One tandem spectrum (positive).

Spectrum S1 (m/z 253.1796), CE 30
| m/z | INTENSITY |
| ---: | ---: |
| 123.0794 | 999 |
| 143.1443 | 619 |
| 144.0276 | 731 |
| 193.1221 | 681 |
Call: Composition C15H25O3+; not identified further. A better scan would help confirm this. (p = 0.94) The spectrum may be mixed. tR 19 s.
Candidates, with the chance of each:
2-Hydroxyisodavanone D, C=CC1(C)CCC(C(C)C(=O)C=CC(C)(C)O)O1 as [M+H]+ (0.07)
C=CC1(C)CCC(C(C)C2(O)CC(C(C)C)OO2)O1 as [M+H-H2O]+ (0.04)
3-[(3-propoxyphenoxy)methyl]pentan-3-ol, CCCOc1cccc(OCC(O)(CC)CC)c1 as [M+H]+ (0.03)
something else (0.86)
Peaks:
123.0794 = C8H11O+ (C7H14O2 lost)
193.1221 = C12H17O2+ (C3H8O lost)

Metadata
Organism: Caenorhabditis elegans
Instrument: Thermo Orbitrap ID-X Tribrid
Method: positive mode lipidomics, C18
Genotype: wild type
Material: whole worms (day 1 adults)
Medium: NGM plates with OP50, 51 mM NaCl
Time: day 1 adult
Sample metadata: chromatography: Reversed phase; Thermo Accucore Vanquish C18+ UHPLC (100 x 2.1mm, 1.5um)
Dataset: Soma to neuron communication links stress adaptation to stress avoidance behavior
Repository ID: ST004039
